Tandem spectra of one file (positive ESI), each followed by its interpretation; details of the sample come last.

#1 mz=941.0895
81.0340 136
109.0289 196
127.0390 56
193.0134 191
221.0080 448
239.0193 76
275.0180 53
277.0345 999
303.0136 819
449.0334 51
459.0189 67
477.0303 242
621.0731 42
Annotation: Ion formula probably C40H29O27+. Retention 4.2 min.
Assigned peaks: m/z 621.0731 C26H21O18+; m/z 477.0303 C20H13O14+; m/z 459.0189 C20H11O13+; m/z 449.0334 C19H13O13+; m/z 277.0345 C13H9O7+; m/z 275.0180 C13H7O7+; m/z 239.0193 C10H7O7+; m/z 193.0134 C9H5O5+; m/z 127.0390 C6H7O3+; m/z 109.0289 C6H5O2+; m/z 81.0340 C5H5O+

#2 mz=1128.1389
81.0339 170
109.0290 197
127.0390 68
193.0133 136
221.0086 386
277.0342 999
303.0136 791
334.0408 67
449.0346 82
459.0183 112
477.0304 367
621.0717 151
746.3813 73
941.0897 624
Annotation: Fragments with one fitting formula: 109.0290 C6H5O2+, 81.0339 C5H5O+. No formula scored well. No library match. Retention 4.1 min.

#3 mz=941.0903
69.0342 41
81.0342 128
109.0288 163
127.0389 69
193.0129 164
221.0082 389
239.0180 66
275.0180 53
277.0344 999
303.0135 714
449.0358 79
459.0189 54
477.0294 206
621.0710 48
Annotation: Ion formula probably C40H29O27+. Retention 4.0 min.
Assigned peaks: m/z 621.0710 C26H21O18+; m/z 477.0294 C20H13O14+; m/z 459.0189 C20H11O13+; m/z 449.0358 C19H13O13+; m/z 277.0344 C13H9O7+; m/z 275.0180 C13H7O7+; m/z 239.0180 C10H7O7+; m/z 193.0129 C9H5O5+; m/z 127.0389 C6H7O3+; m/z 109.0288 C6H5O2+; m/z 81.0342 C5H5O+; m/z 69.0342 C4H5O+

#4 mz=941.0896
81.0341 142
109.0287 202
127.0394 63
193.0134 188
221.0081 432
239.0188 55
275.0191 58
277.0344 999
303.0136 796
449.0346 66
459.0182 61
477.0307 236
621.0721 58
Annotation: Ion formula probably C40H29O27+. Retention 4.1 min.
Assigned peaks: m/z 621.0721 C26H21O18+; m/z 477.0307 C20H13O14+; m/z 459.0182 C20H11O13+; m/z 449.0346 C19H13O13+; m/z 277.0344 C13H9O7+; m/z 275.0191 C13H7O7+; m/z 239.0188 C10H7O7+; m/z 193.0134 C9H5O5+; m/z 127.0394 C6H7O3+; m/z 109.0287 C6H5O2+; m/z 81.0341 C5H5O+

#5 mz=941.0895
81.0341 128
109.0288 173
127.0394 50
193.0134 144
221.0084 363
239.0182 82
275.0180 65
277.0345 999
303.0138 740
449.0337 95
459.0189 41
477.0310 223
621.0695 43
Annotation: Ion formula probably C40H29O27+. Retention 4.0 min.
Assigned peaks: m/z 621.0695 C33H17O13+; m/z 477.0310 C20H13O14+; m/z 459.0189 C20H11O13+; m/z 449.0337 C19H13O13+; m/z 277.0345 C13H9O7+; m/z 275.0180 C13H7O7+; m/z 239.0182 C10H7O7+; m/z 193.0134 C9H5O5+; m/z 127.0394 C6H7O3+; m/z 109.0288 C6H5O2+; m/z 81.0341 C5H5O+

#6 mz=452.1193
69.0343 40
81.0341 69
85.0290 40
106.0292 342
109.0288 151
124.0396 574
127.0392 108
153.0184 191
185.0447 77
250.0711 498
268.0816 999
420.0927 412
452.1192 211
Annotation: Neutral losses: CH4O to 420.0927. Candidate ion formulas, none certain: C20H22NO11+ (100% of fragment height); C21H26NO6S2+ (100% of fragment height). If right, neutral C20H18O11, [M+NH4]+. Under C20H22NO11+: main product ions: 420.0927 C19H18NO10+, 268.0816 C12H14NO6+, 250.0711 C12H12NO5+, 185.0447 C8H9O5+, 153.0184 C7H5O4+, 127.0392 C6H7O3+, 109.0288 C6H5O2+, 85.0290 C4H5O2+, 81.0341 C5H5O+, 69.0343 C4H5O+. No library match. Retention 4.2 min.

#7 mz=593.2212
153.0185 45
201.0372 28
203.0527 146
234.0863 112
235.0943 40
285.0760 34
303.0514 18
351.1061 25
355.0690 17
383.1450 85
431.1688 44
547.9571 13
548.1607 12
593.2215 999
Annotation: [M+Na]+ of C27H38O13; a weak lead is Rourinoside, COc1cc(C(OC2OC(CO)C(O)C(O)C2O)C(CO)Oc2c(OC)cc(CCCO)cc2OC)ccc1O or something close to it. Likely class: Lignan glycosides. Retention 4.1 min.
Assigned peaks: m/z 593.2215 precursor; m/z 431.1688 C21H28NaO8+; m/z 383.1450 C20H24NaO6+; m/z 303.0514 C15H11O7+; m/z 285.0760 C16H13O5+; m/z 235.0943 C11H16NaO4+; m/z 234.0863 C11H15NaO4+•; m/z 203.0527 C6H12NaO6+; m/z 201.0372 C6H10NaO6+; m/z 153.0185 C7H5O4+
Candidates for C27H38O13 [M+Na]+, with the chance of each: Rourinoside, COc1cc(C(OC2OC(CO)C(O)C(O)C2O)C(CO)Oc2c(OC)cc(CCCO)cc2OC)ccc1O (0.42); something else (0.58)

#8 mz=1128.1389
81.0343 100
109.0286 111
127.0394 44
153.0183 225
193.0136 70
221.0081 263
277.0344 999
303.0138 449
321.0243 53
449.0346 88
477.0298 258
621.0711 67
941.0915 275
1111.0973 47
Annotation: Fragments with one fitting formula: 109.0286 C6H5O2+, 81.0343 C5H5O+. No formula scored well. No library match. Retention 3.9 min.

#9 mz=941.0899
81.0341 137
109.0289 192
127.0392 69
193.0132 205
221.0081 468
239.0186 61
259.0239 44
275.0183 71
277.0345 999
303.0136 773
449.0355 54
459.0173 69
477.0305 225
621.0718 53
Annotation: Ion formula probably C40H29O27+. Retention 4.1 min.
Assigned peaks: m/z 621.0718 C26H21O18+; m/z 477.0305 C20H13O14+; m/z 449.0355 C19H13O13+; m/z 277.0345 C13H9O7+; m/z 275.0183 C13H7O7+; m/z 259.0239 C13H7O6+; m/z 239.0186 C10H7O7+; m/z 193.0132 C9H5O5+; m/z 127.0392 C6H7O3+; m/z 109.0289 C6H5O2+; m/z 81.0341 C5H5O+

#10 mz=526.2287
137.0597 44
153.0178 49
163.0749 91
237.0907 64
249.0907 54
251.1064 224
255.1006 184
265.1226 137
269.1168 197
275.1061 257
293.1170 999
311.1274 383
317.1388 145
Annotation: C25H36NO11+; most likely C25H32O11 as [M+NH4]+. No structure assigned. Much of the strong signal is not assigned to this ion. Retention 4.1 min.

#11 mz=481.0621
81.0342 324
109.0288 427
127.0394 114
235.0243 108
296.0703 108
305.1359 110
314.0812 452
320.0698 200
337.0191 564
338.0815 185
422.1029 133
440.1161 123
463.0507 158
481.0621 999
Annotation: Ion formula probably C15H20F3O12S+. Retention 3.9 min.
Assigned peaks: m/z 481.0621 precursor; m/z 463.0507 C15H18F3O11S+
Candidates for C15H19F3O12S [M+H]+, with the chance of each: CC(=O)OCC1OC(OC(C)=O)C(OS(=O)(=O)C(F)(F)F)C(OC(C)=O)C1OC(C)=O (0.38); CC(=O)OC1OC(COS(=O)(=O)C(F)(F)F)C(OC(C)=O)C(OC(C)=O)C1OC(C)=O (0.03); something else (0.59)

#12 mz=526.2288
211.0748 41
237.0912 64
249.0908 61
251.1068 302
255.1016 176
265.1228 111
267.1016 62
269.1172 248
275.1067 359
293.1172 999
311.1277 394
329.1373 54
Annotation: C25H36NO11+; most likely C25H32O11 as [M+NH4]+. No structure assigned. Much of the strong signal is not assigned to this ion. Retention 4.0 min.

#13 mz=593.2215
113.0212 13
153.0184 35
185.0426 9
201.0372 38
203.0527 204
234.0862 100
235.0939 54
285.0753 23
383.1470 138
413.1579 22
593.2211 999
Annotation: [M+Na]+ of C27H38O13; a weak lead is Rourinoside, COc1cc(C(OC2OC(CO)C(O)C(O)C2O)C(CO)Oc2c(OC)cc(CCCO)cc2OC)ccc1O or something close to it. Retention 4.1 min.
Assigned peaks: m/z 593.2211 precursor; m/z 413.1579 C21H26NaO7+; m/z 383.1470 C20H24NaO6+; m/z 285.0753 C16H13O5+; m/z 235.0939 C11H16NaO4+; m/z 234.0862 C11H15NaO4+•; m/z 203.0527 C6H12NaO6+; m/z 201.0372 C6H10NaO6+; m/z 185.0426 C6H10NaO5+; m/z 153.0184 C7H5O4+; m/z 113.0212 C3H6NaO3+
Candidates for C27H38O13 [M+Na]+, with the chance of each: Rourinoside, COc1cc(C(OC2OC(CO)C(O)C(O)C2O)C(CO)Oc2c(OC)cc(CCCO)cc2OC)ccc1O (0.42); something else (0.58)

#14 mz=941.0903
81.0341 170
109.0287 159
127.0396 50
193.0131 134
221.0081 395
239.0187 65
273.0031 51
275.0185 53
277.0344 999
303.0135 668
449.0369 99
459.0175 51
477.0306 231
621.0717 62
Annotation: Ion formula probably C40H29O27+. Retention 3.9 min.
Assigned peaks: m/z 621.0717 C26H21O18+; m/z 477.0306 C20H13O14+; m/z 459.0175 C20H11O13+; m/z 449.0369 C19H13O13+; m/z 277.0344 C13H9O7+; m/z 275.0185 C13H7O7+; m/z 239.0187 C10H7O7+; m/z 193.0131 C9H5O5+; m/z 127.0396 C6H7O3+; m/z 109.0287 C6H5O2+; m/z 81.0341 C5H5O+

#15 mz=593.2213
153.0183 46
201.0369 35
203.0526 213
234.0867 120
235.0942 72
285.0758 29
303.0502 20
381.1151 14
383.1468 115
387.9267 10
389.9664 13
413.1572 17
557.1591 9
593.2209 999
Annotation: [M+Na]+ of C27H38O13; a weak lead is Rourinoside, COc1cc(C(OC2OC(CO)C(O)C(O)C2O)C(CO)Oc2c(OC)cc(CCCO)cc2OC)ccc1O or something close to it. Likely class: Lignan glycosides. Retention 4.1 min.
Assigned peaks: m/z 593.2209 precursor; m/z 413.1572 C21H26NaO7+; m/z 383.1468 C20H24NaO6+; m/z 381.1151 C16H22NaO9+; m/z 303.0502 C15H11O7+; m/z 285.0758 C16H13O5+; m/z 235.0942 C11H16NaO4+; m/z 234.0867 C11H15NaO4+•; m/z 203.0526 C6H12NaO6+; m/z 201.0369 C6H10NaO6+; m/z 153.0183 C7H5O4+
Candidates for C27H38O13 [M+Na]+, with the chance of each: Rourinoside, COc1cc(C(OC2OC(CO)C(O)C(O)C2O)C(CO)Oc2c(OC)cc(CCCO)cc2OC)ccc1O (0.42); something else (0.58)

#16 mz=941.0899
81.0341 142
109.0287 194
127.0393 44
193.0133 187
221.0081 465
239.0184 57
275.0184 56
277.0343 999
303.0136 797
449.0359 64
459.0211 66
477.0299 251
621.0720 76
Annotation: Ion formula probably C40H29O27+. Likely class: Tannins. Retention 4.1 min.
Assigned peaks: m/z 621.0720 C26H21O18+; m/z 477.0299 C20H13O14+; m/z 459.0211 C20H11O13+; m/z 449.0359 C19H13O13+; m/z 277.0343 C13H9O7+; m/z 275.0184 C13H7O7+; m/z 239.0184 C10H7O7+; m/z 193.0133 C9H5O5+; m/z 127.0393 C6H7O3+; m/z 109.0287 C6H5O2+; m/z 81.0341 C5H5O+

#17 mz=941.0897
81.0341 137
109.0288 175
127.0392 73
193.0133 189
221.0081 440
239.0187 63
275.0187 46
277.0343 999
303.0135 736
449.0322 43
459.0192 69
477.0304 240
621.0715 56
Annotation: Ion formula probably C40H29O27+. Likely class: Tannins. Retention 4.1 min.
Assigned peaks: m/z 621.0715 C26H21O18+; m/z 477.0304 C20H13O14+; m/z 459.0192 C20H11O13+; m/z 277.0343 C13H9O7+; m/z 275.0187 C13H7O7+; m/z 239.0187 C10H7O7+; m/z 193.0133 C9H5O5+; m/z 127.0392 C6H7O3+; m/z 109.0288 C6H5O2+; m/z 81.0341 C5H5O+

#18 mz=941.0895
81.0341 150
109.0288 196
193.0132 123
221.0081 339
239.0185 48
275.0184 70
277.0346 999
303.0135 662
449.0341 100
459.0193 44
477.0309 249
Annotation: Ion formula probably C40H29O27+. Retention 3.9 min.
Assigned peaks: m/z 477.0309 C20H13O14+; m/z 459.0193 C20H11O13+; m/z 449.0341 C19H13O13+; m/z 277.0346 C13H9O7+; m/z 275.0184 C13H7O7+; m/z 239.0185 C10H7O7+; m/z 193.0132 C9H5O5+; m/z 109.0288 C6H5O2+; m/z 81.0341 C5H5O+

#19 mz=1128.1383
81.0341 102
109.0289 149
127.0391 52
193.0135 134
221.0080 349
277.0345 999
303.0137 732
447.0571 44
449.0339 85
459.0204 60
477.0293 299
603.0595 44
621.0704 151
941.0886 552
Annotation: Fragments with one fitting formula: 127.0391 C6H7O3+, 109.0289 C6H5O2+, 81.0341 C5H5O+. No formula scored well. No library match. Retention 4.1 min.

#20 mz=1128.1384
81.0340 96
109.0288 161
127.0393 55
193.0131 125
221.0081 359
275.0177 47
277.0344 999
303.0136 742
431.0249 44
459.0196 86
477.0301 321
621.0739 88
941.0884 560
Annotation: Fragments with one fitting formula: 127.0393 C6H7O3+, 109.0288 C6H5O2+, 81.0340 C5H5O+. No formula scored well. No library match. Retention 4.1 min.

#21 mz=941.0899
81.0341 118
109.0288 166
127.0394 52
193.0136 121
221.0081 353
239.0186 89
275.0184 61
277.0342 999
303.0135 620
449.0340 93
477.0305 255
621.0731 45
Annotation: Ion formula probably C40H29O27+. Retention 3.9 min.
Assigned peaks: m/z 621.0731 C26H21O18+; m/z 477.0305 C20H13O14+; m/z 449.0340 C19H13O13+; m/z 277.0342 C13H9O7+; m/z 275.0184 C13H7O7+; m/z 239.0186 C10H7O7+; m/z 193.0136 C9H5O5+; m/z 127.0394 C6H7O3+; m/z 109.0288 C6H5O2+; m/z 81.0341 C5H5O+

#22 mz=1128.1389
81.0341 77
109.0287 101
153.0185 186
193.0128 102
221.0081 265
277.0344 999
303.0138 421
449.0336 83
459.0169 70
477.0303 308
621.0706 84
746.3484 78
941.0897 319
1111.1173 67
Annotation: Fragments with one fitting formula: 109.0287 C6H5O2+, 81.0341 C5H5O+. No formula scored well. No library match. Retention 3.9 min.

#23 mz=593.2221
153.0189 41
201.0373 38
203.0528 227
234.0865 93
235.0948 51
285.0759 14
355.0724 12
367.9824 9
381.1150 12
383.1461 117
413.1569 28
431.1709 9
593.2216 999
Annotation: [M+Na]+ of C27H38O13; a weak lead is Rourinoside, COc1cc(C(OC2OC(CO)C(O)C(O)C2O)C(CO)Oc2c(OC)cc(CCCO)cc2OC)ccc1O or something close to it. Likely class: Lignan glycosides. Retention 4.0 min.
Assigned peaks: m/z 593.2216 precursor; m/z 431.1709 C23H27O8+; m/z 413.1569 C21H26NaO7+; m/z 383.1461 C20H24NaO6+; m/z 381.1150 C16H22NaO9+; m/z 285.0759 C16H13O5+; m/z 235.0948 C11H16NaO4+; m/z 234.0865 C11H15NaO4+•; m/z 203.0528 C6H12NaO6+; m/z 201.0373 C6H10NaO6+; m/z 153.0189 C7H5O4+
Candidates for C27H38O13 [M+Na]+, with the chance of each: Rourinoside, COc1cc(C(OC2OC(CO)C(O)C(O)C2O)C(CO)Oc2c(OC)cc(CCCO)cc2OC)ccc1O (0.42); something else (0.58)

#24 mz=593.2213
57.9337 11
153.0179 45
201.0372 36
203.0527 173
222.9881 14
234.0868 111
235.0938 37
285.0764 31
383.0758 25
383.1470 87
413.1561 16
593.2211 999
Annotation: [M+Na]+ of C27H38O13; a weak lead is Rourinoside, COc1cc(C(OC2OC(CO)C(O)C(O)C2O)C(CO)Oc2c(OC)cc(CCCO)cc2OC)ccc1O or something close to it. Retention 4.1 min.
Assigned peaks: m/z 593.2211 precursor; m/z 413.1561 C21H26NaO7+; m/z 383.1470 C20H24NaO6+; m/z 285.0764 C16H13O5+; m/z 235.0938 C11H16NaO4+; m/z 234.0868 C11H15NaO4+•; m/z 203.0527 C6H12NaO6+; m/z 201.0372 C6H10NaO6+; m/z 153.0179 C7H5O4+
Candidates for C27H38O13 [M+Na]+, with the chance of each: Rourinoside, COc1cc(C(OC2OC(CO)C(O)C(O)C2O)C(CO)Oc2c(OC)cc(CCCO)cc2OC)ccc1O (0.42); something else (0.58)

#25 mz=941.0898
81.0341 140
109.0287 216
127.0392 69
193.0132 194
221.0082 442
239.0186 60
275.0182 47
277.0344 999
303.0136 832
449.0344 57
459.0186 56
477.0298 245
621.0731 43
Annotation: Ion formula probably C40H29O27+. Likely class: Tannins. Retention 4.0 min.
Assigned peaks: m/z 621.0731 C26H21O18+; m/z 477.0298 C20H13O14+; m/z 459.0186 C20H11O13+; m/z 449.0344 C19H13O13+; m/z 277.0344 C13H9O7+; m/z 275.0182 C13H7O7+; m/z 239.0186 C10H7O7+; m/z 193.0132 C9H5O5+; m/z 127.0392 C6H7O3+; m/z 109.0287 C6H5O2+; m/z 81.0341 C5H5O+

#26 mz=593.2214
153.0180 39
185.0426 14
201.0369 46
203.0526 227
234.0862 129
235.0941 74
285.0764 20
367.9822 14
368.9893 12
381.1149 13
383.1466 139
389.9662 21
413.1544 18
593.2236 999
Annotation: [M+Na]+ of C27H38O13; a weak lead is Rourinoside, COc1cc(C(OC2OC(CO)C(O)C(O)C2O)C(CO)Oc2c(OC)cc(CCCO)cc2OC)ccc1O or something close to it. Retention 4.0 min.
Assigned peaks: m/z 593.2236 precursor; m/z 383.1466 C20H24NaO6+; m/z 381.1149 C16H22NaO9+; m/z 285.0764 C16H13O5+; m/z 235.0941 C11H16NaO4+; m/z 234.0862 C11H15NaO4+•; m/z 203.0526 C6H12NaO6+; m/z 201.0369 C6H10NaO6+; m/z 185.0426 C6H10NaO5+; m/z 153.0180 C7H5O4+
Candidates for C27H38O13 [M+Na]+, with the chance of each: Rourinoside, COc1cc(C(OC2OC(CO)C(O)C(O)C2O)C(CO)Oc2c(OC)cc(CCCO)cc2OC)ccc1O (0.42); something else (0.58)

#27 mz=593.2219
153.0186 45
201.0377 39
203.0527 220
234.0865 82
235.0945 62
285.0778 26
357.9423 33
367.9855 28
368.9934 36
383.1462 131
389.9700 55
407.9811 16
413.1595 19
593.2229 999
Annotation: [M+Na]+ of C27H38O13; a weak lead is Rourinoside, COc1cc(C(OC2OC(CO)C(O)C(O)C2O)C(CO)Oc2c(OC)cc(CCCO)cc2OC)ccc1O or something close to it. Likely class: Lignan glycosides. Retention 4.0 min.
Assigned peaks: m/z 593.2229 precursor; m/z 413.1595 C21H26NaO7+; m/z 383.1462 C20H24NaO6+; m/z 235.0945 C11H16NaO4+; m/z 234.0865 C11H15NaO4+•; m/z 203.0527 C6H12NaO6+; m/z 201.0377 C6H10NaO6+; m/z 153.0186 C7H5O4+
Candidates for C27H38O13 [M+Na]+, with the chance of each: Rourinoside, COc1cc(C(OC2OC(CO)C(O)C(O)C2O)C(CO)Oc2c(OC)cc(CCCO)cc2OC)ccc1O (0.42); something else (0.58)

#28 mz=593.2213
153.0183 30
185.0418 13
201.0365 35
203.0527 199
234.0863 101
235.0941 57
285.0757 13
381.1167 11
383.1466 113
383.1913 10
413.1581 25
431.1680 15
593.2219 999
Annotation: [M+Na]+ of C27H38O13; a weak lead is Rourinoside, COc1cc(C(OC2OC(CO)C(O)C(O)C2O)C(CO)Oc2c(OC)cc(CCCO)cc2OC)ccc1O or something close to it. Retention 4.1 min.
Assigned peaks: m/z 593.2219 precursor; m/z 431.1680 C21H28NaO8+; m/z 413.1581 C21H26NaO7+; m/z 383.1913 C16H31O10+; m/z 383.1466 C20H24NaO6+; m/z 285.0757 C16H13O5+; m/z 235.0941 C11H16NaO4+; m/z 234.0863 C11H15NaO4+•; m/z 203.0527 C6H12NaO6+; m/z 201.0365 C6H10NaO6+; m/z 185.0418 C6H10NaO5+; m/z 153.0183 C7H5O4+
Candidates for C27H38O13 [M+Na]+, with the chance of each: Rourinoside, COc1cc(C(OC2OC(CO)C(O)C(O)C2O)C(CO)Oc2c(OC)cc(CCCO)cc2OC)ccc1O (0.42); something else (0.58)

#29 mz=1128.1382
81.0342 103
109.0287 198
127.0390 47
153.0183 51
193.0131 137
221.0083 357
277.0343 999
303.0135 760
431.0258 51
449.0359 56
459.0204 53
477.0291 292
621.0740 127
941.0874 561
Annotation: Fragments with one fitting formula: 109.0287 C6H5O2+, 81.0342 C5H5O+. No formula scored well. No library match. Retention 4.0 min.

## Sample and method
Organism: Carpinus betulus
Mass spectrometer: Orbitrap Fusion
Study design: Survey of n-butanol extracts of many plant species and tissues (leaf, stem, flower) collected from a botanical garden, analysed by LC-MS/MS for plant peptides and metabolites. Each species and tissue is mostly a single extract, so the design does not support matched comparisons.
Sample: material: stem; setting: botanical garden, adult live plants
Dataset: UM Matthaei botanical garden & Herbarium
